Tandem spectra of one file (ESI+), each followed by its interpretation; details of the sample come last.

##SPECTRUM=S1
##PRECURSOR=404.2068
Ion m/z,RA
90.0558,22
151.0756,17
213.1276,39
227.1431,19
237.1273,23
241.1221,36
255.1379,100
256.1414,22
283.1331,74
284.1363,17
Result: Ion C22H30NO6+, likely [M+H]+ of C22H29NO6; structure open. RT 603 s.
Fragment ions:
  90.0558 C3H8NO2+
  151.0756 C9H11O2+
  213.1276 C15H17O+
  227.1431 C16H19O+
  237.1273 C17H17O+
  241.1221 C16H17O2+
  255.1379 C17H19O2+
  283.1331 C18H19O3+

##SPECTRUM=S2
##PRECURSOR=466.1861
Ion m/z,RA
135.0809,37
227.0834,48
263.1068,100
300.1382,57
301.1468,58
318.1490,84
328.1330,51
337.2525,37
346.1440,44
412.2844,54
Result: Ion formula probably C26H28NO7+. This ion alone may not settle the call. RT 604 s.
Fragment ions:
  135.0809 C9H11O+
  263.1068 C18H15O2+
  300.1382 C21H18NO+
  301.1468 C21H19NO+•
  318.1490 C21H20NO2+
  328.1330 C22H18NO2+
  346.1440 C22H20NO3+

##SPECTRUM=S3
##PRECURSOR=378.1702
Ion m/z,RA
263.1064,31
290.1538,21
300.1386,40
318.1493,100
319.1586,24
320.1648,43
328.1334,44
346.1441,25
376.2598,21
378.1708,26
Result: Ion formula probably C23H24NO4+. RT 605 s.
Fragment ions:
  290.1538 C20H20NO+
  300.1386 C21H18NO+
  318.1493 C21H20NO2+
  319.1586 C21H21NO2+•
  320.1648 C21H22NO2+
  328.1334 C22H18NO2+
  346.1441 C22H20NO3+
  378.1708 C23H24NO4+ (precursor)

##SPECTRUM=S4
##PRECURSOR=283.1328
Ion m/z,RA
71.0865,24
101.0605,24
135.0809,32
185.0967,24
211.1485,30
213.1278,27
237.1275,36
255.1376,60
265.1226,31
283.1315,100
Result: Precursor loses H2O to 265.1226, CH2O2 to 237.1275. Fragments with one fitting formula: 135.0809 C9H11O+, 101.0605 C5H9O2+. No formula scored well. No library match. RT 606 s.

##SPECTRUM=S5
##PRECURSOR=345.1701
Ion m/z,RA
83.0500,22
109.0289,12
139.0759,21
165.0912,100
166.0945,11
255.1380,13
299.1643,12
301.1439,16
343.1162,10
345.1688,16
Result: Ion C20H25O5+, likely [M+H]+ of C20H24O5; structure open. RT 607 s.
Fragment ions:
  83.0500 C5H7O+
  109.0289 C6H5O2+
  139.0759 C8H11O2+
  165.0912 C10H13O2+
  255.1380 C17H19O2+
  299.1643 C19H23O3+
  301.1439 C18H21O4+
  345.1688 C20H25O5+ (precursor)

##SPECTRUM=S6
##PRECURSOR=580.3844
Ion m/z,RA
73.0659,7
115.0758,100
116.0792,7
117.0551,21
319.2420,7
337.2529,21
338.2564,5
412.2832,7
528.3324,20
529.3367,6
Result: Ion C32H54NO8+, likely [M+H]+ of C32H53NO8; structure open. A better scan would help confirm this. RT 608 s.
Fragment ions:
  73.0659 C4H9O+
  115.0758 C6H11O2+
  117.0551 C5H9O3+
  528.3324 C31H46NO6+

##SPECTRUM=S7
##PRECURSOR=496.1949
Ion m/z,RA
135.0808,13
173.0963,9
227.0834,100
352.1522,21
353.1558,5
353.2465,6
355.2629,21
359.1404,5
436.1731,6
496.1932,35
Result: Ion C25H31NNaO8+, likely [M+Na]+ of C25H31NO8; structure open. A better scan would help confirm this. RT 608 s.
Fragment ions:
  135.0808 C9H11O+
  173.0963 C12H13O+
  352.1522 C19H23NNaO4+
  436.1731 C23H27NNaO6+
  496.1932 C25H31NNaO8+ (precursor)

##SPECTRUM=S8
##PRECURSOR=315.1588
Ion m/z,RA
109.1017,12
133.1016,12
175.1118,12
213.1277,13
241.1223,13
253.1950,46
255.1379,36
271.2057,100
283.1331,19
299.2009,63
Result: The ion is C19H23O4+. Some main peaks are unassigned, so the spectrum may be mixed. RT 610 s.

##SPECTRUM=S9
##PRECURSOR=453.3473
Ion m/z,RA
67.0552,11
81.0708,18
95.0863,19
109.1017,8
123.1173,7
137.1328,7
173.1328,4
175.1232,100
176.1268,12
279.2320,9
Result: Ion formula probably C29H45N2O2+. RT 612 s.
Fragment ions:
  67.0552 C5H7+
  81.0708 C6H9+
  95.0863 C7H11+
  109.1017 C8H13+
  123.1173 C9H15+
  137.1328 C10H17+
  173.1328 C13H17+
  175.1232 C11H15N2+
  279.2320 C18H31O2+

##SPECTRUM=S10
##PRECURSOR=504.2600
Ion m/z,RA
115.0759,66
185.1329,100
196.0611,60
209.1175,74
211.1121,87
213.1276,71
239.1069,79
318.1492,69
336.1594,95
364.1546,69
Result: Ion C27H38NO8+, likely [M+H]+ of C27H37NO8; structure open. RT 614 s.
Fragment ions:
  115.0759 C6H11O2+
  185.1329 C14H17+
  196.0611 C9H10NO4+
  209.1175 C12H17O3+
  211.1121 C15H15O+
  213.1276 C15H17O+
  239.1069 C16H15O2+
  336.1594 C18H24O6+•
  364.1546 C19H24O7+•

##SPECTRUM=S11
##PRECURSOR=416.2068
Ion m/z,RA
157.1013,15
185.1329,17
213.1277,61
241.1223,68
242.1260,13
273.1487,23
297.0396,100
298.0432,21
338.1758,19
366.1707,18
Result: The ion is C23H30NO6+. RT 614 s.
Fragment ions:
  157.1013 C12H13+
  185.1329 C14H17+
  213.1277 C15H17O+
  241.1223 C16H17O2+
  273.1487 C17H21O3+
  338.1758 C21H24NO3+
  366.1707 C22H24NO4+

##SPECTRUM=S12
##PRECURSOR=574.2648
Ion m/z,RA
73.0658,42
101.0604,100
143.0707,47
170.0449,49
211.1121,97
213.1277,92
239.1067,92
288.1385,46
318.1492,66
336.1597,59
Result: Ion C30H40NO10+, likely [M+H]+ of C30H39NO10; structure open. RT 615 s.
Fragment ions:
  73.0658 C4H9O+
  101.0604 C5H9O2+
  143.0707 C7H11O3+
  170.0449 C7H8NO4+
  211.1121 C15H15O+
  213.1277 C15H17O+
  239.1067 C16H15O2+
  288.1385 C20H18NO+
  318.1492 C21H20NO2+
  336.1597 C21H22NO3+

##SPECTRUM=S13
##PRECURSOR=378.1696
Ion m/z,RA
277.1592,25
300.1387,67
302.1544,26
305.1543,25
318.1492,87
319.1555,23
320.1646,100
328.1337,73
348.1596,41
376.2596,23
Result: Ion formula probably C23H24NO4+. RT 616 s.
Fragment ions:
  277.1592 C20H21O+
  300.1387 C21H18NO+
  302.1544 C21H20NO+
  305.1543 C21H21O2+
  318.1492 C21H20NO2+
  320.1646 C21H22NO2+
  328.1337 C22H18NO2+
  348.1596 C22H22NO3+

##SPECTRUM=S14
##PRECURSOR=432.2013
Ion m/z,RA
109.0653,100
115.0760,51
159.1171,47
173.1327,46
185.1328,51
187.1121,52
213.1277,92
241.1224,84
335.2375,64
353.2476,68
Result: Probably not a sample metabolite as such: calcium adduct ion, CaC18H33N4O4Na+. RT 616 s.

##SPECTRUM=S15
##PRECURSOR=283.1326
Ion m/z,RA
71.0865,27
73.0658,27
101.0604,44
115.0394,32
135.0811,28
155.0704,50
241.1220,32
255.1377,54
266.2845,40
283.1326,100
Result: The ion is C18H19O3+. RT 617 s.
Fragment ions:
  71.0865 C5H11+
  73.0658 C4H9O+
  101.0604 C5H9O2+
  115.0394 C5H7O3+
  135.0811 C9H11O+
  155.0704 C8H11O3+
  283.1326 C18H19O3+ (precursor)

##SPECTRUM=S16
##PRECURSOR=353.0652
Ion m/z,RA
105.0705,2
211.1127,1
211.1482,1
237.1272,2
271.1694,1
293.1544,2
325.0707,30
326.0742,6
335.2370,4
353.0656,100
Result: Precursor loses CO to 325.0707. Fragments with one fitting formula: 105.0705 C8H9+. Formula candidates: C19H13O7+ (32% of fragment height). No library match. RT 617 s.

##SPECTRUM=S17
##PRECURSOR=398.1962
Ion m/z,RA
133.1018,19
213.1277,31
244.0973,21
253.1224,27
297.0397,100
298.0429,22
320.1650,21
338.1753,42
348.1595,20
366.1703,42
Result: Ion C23H28NO5+, likely [M+H]+ of C23H27NO5; structure open. RT 620 s.
Fragment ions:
  133.1018 C10H13+
  213.1277 C15H17O+
  244.0973 C14H14NO3+
  253.1224 C17H17O2+
  320.1650 C21H22NO2+
  338.1753 C21H24NO3+
  348.1595 C22H22NO3+
  366.1703 C22H24NO4+

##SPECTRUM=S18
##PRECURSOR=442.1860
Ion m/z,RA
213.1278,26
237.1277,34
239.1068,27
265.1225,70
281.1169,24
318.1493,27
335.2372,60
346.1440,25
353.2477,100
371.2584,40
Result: The ion is C24H28NO7+. RT 621 s.
Fragment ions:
  213.1278 C15H17O+
  237.1277 C17H17O+
  239.1068 C16H15O2+
  265.1225 C18H17O2+
  318.1493 C21H20NO2+
  346.1440 C22H20NO3+

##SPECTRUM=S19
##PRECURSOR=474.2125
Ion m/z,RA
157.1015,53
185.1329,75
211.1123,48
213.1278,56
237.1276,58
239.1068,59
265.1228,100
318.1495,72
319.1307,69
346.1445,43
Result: Probably not a sample metabolite as such: calcium adduct ion, CaC16H39N4O7Cl+. RT 622 s.

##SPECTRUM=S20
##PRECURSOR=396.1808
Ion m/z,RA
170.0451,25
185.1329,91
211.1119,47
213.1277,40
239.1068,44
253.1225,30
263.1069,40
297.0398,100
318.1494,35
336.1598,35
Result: Ion C23H26NO5+, likely [M+H]+ of C23H25NO5; structure open. RT 622 s.
Fragment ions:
  170.0451 C7H8NO4+
  185.1329 C14H17+
  211.1119 C15H15O+
  213.1277 C15H17O+
  239.1068 C16H15O2+
  253.1225 C17H17O2+
  263.1069 C18H15O2+
  318.1494 C21H20NO2+
  336.1598 C21H22NO3+

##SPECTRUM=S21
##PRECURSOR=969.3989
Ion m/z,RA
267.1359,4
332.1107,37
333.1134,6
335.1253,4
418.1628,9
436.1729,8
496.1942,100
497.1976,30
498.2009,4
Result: Ion formula probably C50H62N2NaO16+. RT 622 s.
Fragment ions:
  332.1107 C15H19NNaO6+
  418.1628 C23H25NNaO5+

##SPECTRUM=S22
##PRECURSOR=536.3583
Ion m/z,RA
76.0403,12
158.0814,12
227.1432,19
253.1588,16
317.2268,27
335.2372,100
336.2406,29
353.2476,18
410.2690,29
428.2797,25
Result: Ion C30H50NO7+, likely [M+H]+ of C30H49NO7; structure open. Some main peaks are unassigned, so the spectrum may be mixed. RT 622 s.

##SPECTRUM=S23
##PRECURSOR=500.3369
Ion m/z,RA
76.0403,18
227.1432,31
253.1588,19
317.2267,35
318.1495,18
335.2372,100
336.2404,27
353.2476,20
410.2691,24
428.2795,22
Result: Ion formula probably C30H46NO5+. A better scan would help confirm this. RT 623 s.
Fragment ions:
  76.0403 C2H6NO2+
  227.1432 C16H19O+
  253.1588 C18H21O+
  335.2372 C24H31O+
  353.2476 C24H33O2+
  410.2691 C26H36NO3+
  428.2795 C26H38NO4+

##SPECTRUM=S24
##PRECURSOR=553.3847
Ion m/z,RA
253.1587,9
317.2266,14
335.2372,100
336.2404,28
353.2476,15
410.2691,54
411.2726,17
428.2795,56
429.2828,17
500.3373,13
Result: Ion C30H53N2O7+, likely [M+NH4]+ of C30H49NO7; structure open. RT 624 s.

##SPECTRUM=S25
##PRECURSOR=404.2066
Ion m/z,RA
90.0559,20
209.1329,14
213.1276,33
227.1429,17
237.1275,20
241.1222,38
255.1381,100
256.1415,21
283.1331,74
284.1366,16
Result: Ion C22H30NO6+, likely [M+H]+ of C22H29NO6; structure open. RT 624 s.
Fragment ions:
  90.0559 C3H8NO2+
  209.1329 C16H17+
  213.1276 C15H17O+
  227.1429 C16H19O+
  237.1275 C17H17O+
  241.1222 C16H17O2+
  255.1381 C17H19O2+
  283.1331 C18H19O3+

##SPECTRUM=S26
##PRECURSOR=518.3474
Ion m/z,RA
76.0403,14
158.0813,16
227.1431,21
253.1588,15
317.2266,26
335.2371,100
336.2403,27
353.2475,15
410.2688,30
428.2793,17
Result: Ion formula probably C30H48NO6+. RT 627 s.

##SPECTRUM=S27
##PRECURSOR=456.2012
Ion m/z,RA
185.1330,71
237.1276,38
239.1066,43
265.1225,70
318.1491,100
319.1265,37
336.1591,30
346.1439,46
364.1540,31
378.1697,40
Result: Ion C25H30NO7+, likely [M+H]+ of C25H29NO7; structure open. RT 628 s.
Fragment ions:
  185.1330 C14H17+
  237.1276 C17H17O+
  239.1066 C16H15O2+
  265.1225 C18H17O2+
  318.1491 C21H20NO2+
  336.1591 C18H24O6+•
  346.1439 C22H20NO3+
  364.1540 C19H24O7+•
  378.1697 C23H24NO4+

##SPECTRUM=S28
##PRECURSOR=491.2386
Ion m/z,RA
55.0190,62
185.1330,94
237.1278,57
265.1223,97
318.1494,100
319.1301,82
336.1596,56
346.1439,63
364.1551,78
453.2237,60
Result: Ion C25H35N2O8+, likely [M+NH4]+ of C25H31NO8; structure open. RT 630 s.
Candidates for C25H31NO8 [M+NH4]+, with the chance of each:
  CC=C(C=C(C)C=C(C)C=CC=C(C)C(=O)C12OC1C(O)(CCOC(C)=O)NC2=O)C(=O)OC (in silico) (0.12)
  none of these (0.88)
Fragment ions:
  55.0190 C3H3O+
  185.1330 C14H17+
  237.1278 C17H17O+
  265.1223 C18H17O2+
  319.1301 C16H19N2O5+
  346.1439 C22H20NO3+
  364.1551 C22H22NO4+
  453.2237 C22H33N2O8+

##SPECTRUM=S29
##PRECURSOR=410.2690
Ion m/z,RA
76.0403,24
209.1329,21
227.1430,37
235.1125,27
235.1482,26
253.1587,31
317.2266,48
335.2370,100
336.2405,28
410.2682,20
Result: Formula candidates: C26H36NO3+ (78% of fragment height). The first would be C26H35NO3 as [M+H]+. Assuming C26H36NO3+: main product ions: 335.2370 C24H31O+, 317.2266 C24H29+, 253.1587 C18H21O+, 235.1482 C18H19+, 235.1125 C17H15O+, 227.1430 C16H19O+, 209.1329 C16H17+, 76.0403 C2H6NO2+. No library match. RT 634 s.

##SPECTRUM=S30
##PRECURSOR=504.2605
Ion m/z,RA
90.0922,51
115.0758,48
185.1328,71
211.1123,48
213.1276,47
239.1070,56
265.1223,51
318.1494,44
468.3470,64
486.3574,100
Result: Ion C27H38NO8+, likely [M+H]+ of C27H37NO8; structure open. A better scan would help confirm this. RT 635 s.
Fragment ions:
  90.0922 C4H12NO+
  115.0758 C6H11O2+
  185.1328 C14H17+
  211.1123 C15H15O+
  213.1276 C15H17O+
  239.1070 C16H15O2+
  265.1223 C18H17O2+

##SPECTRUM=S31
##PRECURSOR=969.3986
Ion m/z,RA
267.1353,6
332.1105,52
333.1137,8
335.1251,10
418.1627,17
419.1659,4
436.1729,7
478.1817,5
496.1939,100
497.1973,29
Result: Ion formula probably C50H62N2NaO16+. RT 635 s.
Fragment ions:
  332.1105 C15H19NNaO6+
  418.1627 C23H25NNaO5+
  478.1817 C34H24NO2+

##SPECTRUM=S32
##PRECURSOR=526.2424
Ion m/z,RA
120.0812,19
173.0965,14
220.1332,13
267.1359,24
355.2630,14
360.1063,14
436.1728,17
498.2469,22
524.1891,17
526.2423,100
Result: Fragments with one fitting formula: 120.0812 C8H10N+. Possible markers: 120.0812 (phenylalanine immonium). No formula scored well. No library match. RT 635 s.

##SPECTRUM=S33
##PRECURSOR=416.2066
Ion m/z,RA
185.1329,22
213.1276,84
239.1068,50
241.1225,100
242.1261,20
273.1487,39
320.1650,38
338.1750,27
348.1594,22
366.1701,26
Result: [M+H]+ of C23H29NO6; a weak lead is CC=C(C=C(C)C=C(C)C=CC=C(C)C(=O)C1C(=O)NC2(O)CCOC12)C(=O)OC or something close to it. RT 636 s.
Candidates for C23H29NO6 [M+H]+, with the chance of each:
  CC=C(C=C(C)C=C(C)C=CC=C(C)C(=O)C1C(=O)NC2(O)CCOC12)C(=O)OC (0.41)
  none of these (0.59)
Fragment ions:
  185.1329 C14H17+
  213.1276 C15H17O+
  239.1068 C16H15O2+
  241.1225 C16H17O2+
  273.1487 C17H21O3+
  320.1650 C21H22NO2+
  338.1750 C21H24NO3+
  348.1594 C22H22NO3+
  366.1701 C22H24NO4+

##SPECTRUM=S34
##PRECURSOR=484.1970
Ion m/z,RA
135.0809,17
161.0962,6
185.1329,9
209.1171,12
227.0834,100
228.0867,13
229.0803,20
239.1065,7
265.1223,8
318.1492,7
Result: Ion C26H30NO8+, likely [M+H]+ of C26H29NO8; structure open. RT 637 s.

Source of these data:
Organism or sample type: Fusarium fujikuroi
Instrument: Q Exactive
Treatment: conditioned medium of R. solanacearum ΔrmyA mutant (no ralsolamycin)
Material: culture extract
Medium: low-nitrogen ICI medium (6 mM NH4NO3)
Title: Fusarium
Keywords: Co-Culture 10% ICI 100% ICI
